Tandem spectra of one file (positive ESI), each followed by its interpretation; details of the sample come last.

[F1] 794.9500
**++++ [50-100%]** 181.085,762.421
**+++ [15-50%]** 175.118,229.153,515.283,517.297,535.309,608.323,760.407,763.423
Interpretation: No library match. No confident formula. Elutes at 12.0 min.

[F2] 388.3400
**++++ [50-100%]** 129.054 [C6H9O3+],147.064 [C6H11O4+]
**+++ [15-50%]** 111.043 [C6H7O2+],149.022
**++ [4-15%]** 133.085
Interpretation: Likely Di(2-ethylhexyl) adipate, CCCCC(CC)COC(=O)CCCCC(=O)OCC(CC)CCCC (C22H42O4, [M+NH4]+). Likely class: Fatty Acyls. Estimated probability 0.90. Elutes at 12.0 min.
Ranked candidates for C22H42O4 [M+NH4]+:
  90% Di(2-ethylhexyl) adipate, CCCCC(CC)COC(=O)CCCCC(=O)OCC(CC)CCCC
  10% something else

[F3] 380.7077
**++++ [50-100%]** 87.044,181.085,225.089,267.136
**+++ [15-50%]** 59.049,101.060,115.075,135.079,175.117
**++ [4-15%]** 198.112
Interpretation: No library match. No confident formula. Low-mass fragments fit 115.075 C6H11O2+, 101.060 C5H9O2+, 87.044 C4H7O2+, 59.049 C3H7O+. Elutes at 12.0 min.

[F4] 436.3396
**++++ [50-100%]** 149.022 [C8H5O3+]
**+++ [15-50%]** 57.070 [C4H9+],71.086 [C5H11+]
**++ [4-15%]** 81.899,85.102 [C6H13+],98.984,101.059 [C5H9O2+],107.956,117.072,150.025
Interpretation: [M+NH4]+ of C26H42O4; probably Diisononyl phthalate, CC(C)CCCCCCOC(=O)c1ccccc1C(=O)OCCCCCCC(C)C or a near isomer. Likely class: Benzene and substituted derivatives. Estimated probability 0.84. Elutes at 12.1 min.
Ranked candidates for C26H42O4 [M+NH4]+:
  40% Diisononyl phthalate, CC(C)CCCCCCOC(=O)c1ccccc1C(=O)OCCCCCCC(C)C
  6% Bis(3,5,5-trimethylhexyl) phthalate, CC(CCOC(=O)c1ccccc1C(=O)OCCC(C)CC(C)(C)C)CC(C)(C)C
  4% Dinonyl phthalate, CCCCCCCCCOC(=O)c1ccccc1C(=O)OCCCCCCCCC
  50% something else

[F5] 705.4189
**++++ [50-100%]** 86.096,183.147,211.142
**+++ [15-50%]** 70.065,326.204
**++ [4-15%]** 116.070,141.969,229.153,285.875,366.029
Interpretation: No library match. No confident formula. Low-mass fragments fit 116.070 C5H10NO2+, 86.096 C5H12N+, 70.065 C4H8N+. Commonly read as 86.096 (leucine or isoleucine immonium), 70.065 (proline immonium), though other structures fit. Elutes at 12.1 min.

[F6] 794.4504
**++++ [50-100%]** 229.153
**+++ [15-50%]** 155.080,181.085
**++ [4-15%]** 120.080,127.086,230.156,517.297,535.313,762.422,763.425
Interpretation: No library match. No confident formula. Low-mass fragments fit 127.086 C6H11N2O+, 120.080 C8H10N+. Elutes at 12.2 min.

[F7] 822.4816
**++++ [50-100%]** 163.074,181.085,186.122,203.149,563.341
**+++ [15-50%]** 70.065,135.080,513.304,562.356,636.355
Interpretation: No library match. No confident formula. Low-mass fragments fit 135.080 C9H11O+, 70.065 C4H8N+. Commonly read as 70.065 (proline immonium), though other structures fit. Elutes at 12.2 min.

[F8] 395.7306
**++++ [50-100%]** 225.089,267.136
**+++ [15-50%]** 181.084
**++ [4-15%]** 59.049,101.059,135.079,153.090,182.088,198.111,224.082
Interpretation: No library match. No confident formula. Low-mass fragments fit 135.079 C9H11O+, 101.059 C5H9O2+. Elutes at 12.2 min.

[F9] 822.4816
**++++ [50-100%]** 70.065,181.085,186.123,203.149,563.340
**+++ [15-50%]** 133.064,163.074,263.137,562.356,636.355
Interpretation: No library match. No confident formula. Low-mass fragments fit 70.065 C4H8N+. Commonly read as 70.065 (proline immonium), though other structures fit. Elutes at 12.2 min.

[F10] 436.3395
**++++ [50-100%]** 149.022 [C8H5O3+]
**+++ [15-50%]** 71.086 [C5H11+],92.037
**++ [4-15%]** 57.070 [C4H9+],93.037,101.059 [C5H9O2+],136.091,150.026,192.990,398.124
Interpretation: [M+NH4]+ of C26H42O4; probably Diisononyl phthalate, CC(C)CCCCCCOC(=O)c1ccccc1C(=O)OCCCCCCC(C)C or a near isomer. Likely class: Benzene and substituted derivatives. Estimated probability 0.83. Elutes at 12.2 min.
Ranked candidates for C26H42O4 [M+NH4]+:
  39% Diisononyl phthalate, CC(C)CCCCCCOC(=O)c1ccccc1C(=O)OCCCCCCC(C)C
  6% Bis(3,5,5-trimethylhexyl) phthalate, CC(CCOC(=O)c1ccccc1C(=O)OCCC(C)CC(C)(C)C)CC(C)(C)C
  4% Dinonyl phthalate, CCCCCCCCCOC(=O)c1ccccc1C(=O)OCCCCCCCCC
  51% something else

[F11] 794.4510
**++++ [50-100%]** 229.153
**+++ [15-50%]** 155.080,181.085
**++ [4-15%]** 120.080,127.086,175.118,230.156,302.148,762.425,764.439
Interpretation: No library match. No confident formula. Low-mass fragments fit 127.086 C6H11N2O+, 120.080 C8H10N+. Elutes at 12.2 min.

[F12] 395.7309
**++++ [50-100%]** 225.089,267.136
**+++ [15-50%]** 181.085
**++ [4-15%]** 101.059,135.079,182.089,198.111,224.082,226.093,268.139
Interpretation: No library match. No confident formula. Low-mass fragments fit 135.079 C9H11O+, 101.059 C5H9O2+. Elutes at 12.2 min.

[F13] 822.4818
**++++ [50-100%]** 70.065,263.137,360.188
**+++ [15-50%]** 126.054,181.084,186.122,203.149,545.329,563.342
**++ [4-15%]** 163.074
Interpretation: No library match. No confident formula. Low-mass fragments fit 126.054 C6H8NO2+, 70.065 C4H8N+. Commonly read as 70.065 (proline immonium), though other structures fit. Elutes at 12.4 min.

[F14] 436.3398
**++++ [50-100%]** 149.022 [C8H5O3+]
**+++ [15-50%]** 57.070 [C4H9+],71.086 [C5H11+],92.044,101.059 [C5H9O2+]
**++ [4-15%]** 72.877,93.037,107.966,115.074 [C6H11O2+],150.025
Interpretation: [M+NH4]+ of C26H42O4; probably Diisononyl phthalate, CC(C)CCCCCCOC(=O)c1ccccc1C(=O)OCCCCCCC(C)C or a near isomer. Likely class: Benzene and substituted derivatives. Estimated probability 0.83. Elutes at 12.4 min.
Ranked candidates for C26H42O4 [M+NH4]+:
  39% Diisononyl phthalate, CC(C)CCCCCCOC(=O)c1ccccc1C(=O)OCCCCCCC(C)C
  6% Bis(3,5,5-trimethylhexyl) phthalate, CC(CCOC(=O)c1ccccc1C(=O)OCCC(C)CC(C)(C)C)CC(C)(C)C
  4% Dinonyl phthalate, CCCCCCCCCOC(=O)c1ccccc1C(=O)OCCCCCCCCC
  51% something else

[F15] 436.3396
**++++ [50-100%]** 149.022 [C8H5O3+]
**+++ [15-50%]** 57.070 [C4H9+],71.086 [C5H11+],101.059 [C5H9O2+]
**++ [4-15%]** 85.101 [C6H13+],91.058,93.037,106.945,117.072,150.026
Interpretation: [M+NH4]+ of C26H42O4; probably Diisononyl phthalate, CC(C)CCCCCCOC(=O)c1ccccc1C(=O)OCCCCCCC(C)C or a near isomer. Likely class: Benzene and substituted derivatives. Estimated probability 0.84. Elutes at 12.5 min.
Ranked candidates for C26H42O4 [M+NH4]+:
  39% Diisononyl phthalate, CC(C)CCCCCCOC(=O)c1ccccc1C(=O)OCCCCCCC(C)C
  6% Bis(3,5,5-trimethylhexyl) phthalate, CC(CCOC(=O)c1ccccc1C(=O)OCCC(C)CC(C)(C)C)CC(C)(C)C
  4% Dinonyl phthalate, CCCCCCCCCOC(=O)c1ccccc1C(=O)OCCCCCCCCC
  51% something else

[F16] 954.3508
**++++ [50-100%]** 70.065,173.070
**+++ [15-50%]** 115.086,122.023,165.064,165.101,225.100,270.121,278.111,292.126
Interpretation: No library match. No confident formula. Low-mass fragments fit 115.086 C5H11N2O+, 70.065 C4H8N+. Commonly read as 70.065 (proline immonium), though other structures fit. Elutes at 12.5 min.

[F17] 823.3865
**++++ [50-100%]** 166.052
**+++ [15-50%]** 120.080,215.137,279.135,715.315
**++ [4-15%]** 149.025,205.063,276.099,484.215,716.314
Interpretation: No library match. No confident formula. Low-mass fragments fit 120.080 C8H10N+. Commonly read as 120.080 (phenylalanine immonium), though other structures fit. Elutes at 12.7 min.

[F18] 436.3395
**++++ [50-100%]** 149.022 [C8H5O3+]
**+++ [15-50%]** 57.070 [C4H9+],71.086 [C5H11+],101.059 [C5H9O2+]
**++ [4-15%]** 70.065,85.101 [C6H13+],93.037,150.026,177.167,191.066
Interpretation: [M+NH4]+ of C26H42O4; probably Diisononyl phthalate, CC(C)CCCCCCOC(=O)c1ccccc1C(=O)OCCCCCCC(C)C or a near isomer. Likely class: Benzene and substituted derivatives. Estimated probability 0.84. Elutes at 12.7 min.
Ranked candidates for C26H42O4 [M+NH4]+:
  39% Diisononyl phthalate, CC(C)CCCCCCOC(=O)c1ccccc1C(=O)OCCCCCCC(C)C
  6% Bis(3,5,5-trimethylhexyl) phthalate, CC(CCOC(=O)c1ccccc1C(=O)OCCC(C)CC(C)(C)C)CC(C)(C)C
  4% Dinonyl phthalate, CCCCCCCCCOC(=O)c1ccccc1C(=O)OCCCCCCCCC
  51% something else

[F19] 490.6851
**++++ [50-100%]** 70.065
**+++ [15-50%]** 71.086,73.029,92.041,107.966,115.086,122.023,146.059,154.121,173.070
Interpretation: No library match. No confident formula. Low-mass fragments fit 115.086 C5H11N2O+, 73.029 C3H5O2+, 70.065 C4H8N+. Commonly read as 70.065 (proline immonium), though other structures fit. Elutes at 13.2 min.

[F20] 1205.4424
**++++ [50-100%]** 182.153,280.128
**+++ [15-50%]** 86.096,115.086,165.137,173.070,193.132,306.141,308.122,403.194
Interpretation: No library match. No confident formula. Low-mass fragments fit 165.137 C10H17N2+, 115.086 C5H11N2O+, 86.096 C5H12N+. Commonly read as 86.096 (leucine or isoleucine immonium), though other structures fit. Elutes at 13.3 min.

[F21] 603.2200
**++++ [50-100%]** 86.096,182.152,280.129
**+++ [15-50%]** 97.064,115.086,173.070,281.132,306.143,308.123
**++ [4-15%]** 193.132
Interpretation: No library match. No confident formula. Low-mass fragments fit 115.086 C5H11N2O+, 97.064 C6H9O+, 86.096 C5H12N+. Commonly read as 86.096 (leucine or isoleucine immonium), though other structures fit. Elutes at 13.3 min.

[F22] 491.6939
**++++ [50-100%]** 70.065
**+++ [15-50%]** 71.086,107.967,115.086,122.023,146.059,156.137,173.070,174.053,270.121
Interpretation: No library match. No confident formula. Low-mass fragments fit 115.086 C5H11N2O+, 71.086 C5H11+, 70.065 C4H8N+. Commonly read as 70.065 (proline immonium), though other structures fit. Elutes at 13.3 min.

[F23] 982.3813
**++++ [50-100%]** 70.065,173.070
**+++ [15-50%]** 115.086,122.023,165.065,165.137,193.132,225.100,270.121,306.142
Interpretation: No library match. No confident formula. Low-mass fragments fit 165.137 C10H17N2+, 115.086 C5H11N2O+, 70.065 C4H8N+. Commonly read as 70.065 (proline immonium), though other structures fit. Elutes at 13.3 min.

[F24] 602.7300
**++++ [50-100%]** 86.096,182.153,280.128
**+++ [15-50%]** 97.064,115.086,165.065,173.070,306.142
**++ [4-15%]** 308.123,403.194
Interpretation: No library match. No confident formula. Low-mass fragments fit 115.086 C5H11N2O+, 97.064 C6H9O+, 86.096 C5H12N+. Commonly read as 86.096 (leucine or isoleucine immonium), though other structures fit. Elutes at 13.3 min.

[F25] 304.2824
**++++ [50-100%]** 74.060 [C3H8NO+],113.059 [C6H9O2+],122.081 [C4H12NO3+]
**+++ [15-50%]** 57.070 [C4H9+],58.066 [C3H8N+],71.086 [C5H11+],85.101 [C6H13+],304.282 [precursor]
**++ [4-15%]** 56.050 [C3H6N+],89.059
Interpretation: Ion C17H38NO3+, likely [M+H]+ of C17H37NO3; structure open. Likely class: Organonitrogen compounds. Estimated probability 0.80. Elutes at 13.3 min.
Ranked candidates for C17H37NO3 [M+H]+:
  49% N,N-bis(2-hydroxyethyl)tridecan-1-amine oxide, CCCCCCCCCCCCC[N+]([O-])(CCO)CCO
  51% something else

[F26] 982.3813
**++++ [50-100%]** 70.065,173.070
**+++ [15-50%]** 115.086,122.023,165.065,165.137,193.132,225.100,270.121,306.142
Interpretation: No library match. No confident formula. Low-mass fragments fit 165.137 C10H17N2+, 115.086 C5H11N2O+, 70.065 C4H8N+. Commonly read as 70.065 (proline immonium), though other structures fit. Elutes at 13.3 min.

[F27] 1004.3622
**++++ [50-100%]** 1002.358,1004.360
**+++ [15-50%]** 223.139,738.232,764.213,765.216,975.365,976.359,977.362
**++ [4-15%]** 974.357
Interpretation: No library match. No confident formula. Mass differences fit CH2O to 974.357. Elutes at 13.3 min.

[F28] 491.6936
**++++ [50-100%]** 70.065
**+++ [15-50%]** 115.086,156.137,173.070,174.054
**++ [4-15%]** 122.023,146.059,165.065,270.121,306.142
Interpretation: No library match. No confident formula. Low-mass fragments fit 115.086 C5H11N2O+, 70.065 C4H8N+. Commonly read as 70.065 (proline immonium), though other structures fit. Elutes at 13.3 min.

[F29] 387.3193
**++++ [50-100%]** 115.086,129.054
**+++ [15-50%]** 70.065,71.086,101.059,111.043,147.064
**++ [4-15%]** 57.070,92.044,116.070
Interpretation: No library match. Tentative formulas, best first: C21H43N2O4+ (80% of fragment height). Top candidate: [M+H]+ of C21H42N2O4. Assuming C21H43N2O4+: fragment formulas: 147.064 C6H11O4+, 129.054 C6H9O3+, 116.070 C5H10NO2+, 115.086 C5H11N2O+, 111.043 C6H7O2+, 101.059 C5H9O2+, 71.086 C5H11+, 70.065 C4H8N+, 57.070 C4H9+. Elutes at 13.4 min.

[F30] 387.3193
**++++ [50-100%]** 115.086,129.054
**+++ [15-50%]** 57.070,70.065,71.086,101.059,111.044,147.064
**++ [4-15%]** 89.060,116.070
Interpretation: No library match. Tentative formulas, best first: C21H43N2O4+ (83% of fragment height). Top candidate: [M+H]+ of C21H42N2O4. Assuming C21H43N2O4+: fragments: 147.064 C6H11O4+, 129.054 C6H9O3+, 116.070 C5H10NO2+, 115.086 C5H11N2O+, 111.044 C6H7O2+, 101.059 C5H9O2+, 71.086 C5H11+, 70.065 C4H8N+, 57.070 C4H9+. Elutes at 13.4 min.

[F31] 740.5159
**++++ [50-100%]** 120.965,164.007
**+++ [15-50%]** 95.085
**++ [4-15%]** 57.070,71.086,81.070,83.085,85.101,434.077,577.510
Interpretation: Ion formula probably C39H76NNaO8P+. Much of the strong signal is not assigned to this ion. Elutes at 13.4 min.

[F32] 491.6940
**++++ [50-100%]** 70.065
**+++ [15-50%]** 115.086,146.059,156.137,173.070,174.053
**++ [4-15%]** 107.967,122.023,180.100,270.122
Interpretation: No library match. No confident formula. Low-mass fragments fit 115.086 C5H11N2O+, 70.065 C4H8N+. Commonly read as 70.065 (proline immonium), though other structures fit. Elutes at 13.4 min.

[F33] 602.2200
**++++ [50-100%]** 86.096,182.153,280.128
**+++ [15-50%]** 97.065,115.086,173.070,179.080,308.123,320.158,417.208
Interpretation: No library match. Tentative formulas, best first: C31H32N5O8+ (93% of fragment height). Low-mass fragments fit 115.086 C5H11N2O+, 97.065 C6H9O+, 86.096 C5H12N+. Commonly read as 86.096 (leucine or isoleucine immonium), though other structures fit. Elutes at 13.5 min.

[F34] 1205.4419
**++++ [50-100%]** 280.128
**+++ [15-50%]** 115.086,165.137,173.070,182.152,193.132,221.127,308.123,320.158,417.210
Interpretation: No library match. No confident formula. Low-mass fragments fit 115.086 C5H11N2O+. Elutes at 13.5 min.

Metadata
Organism or sample type: Theonella swinhoei
Acquired on: Q Exactive
Material: whole sponge extract
Strain: yellow chemotype
Data set: Theonella swinhoei (yellow chemotype) and Entotheonella enriched cell fractions
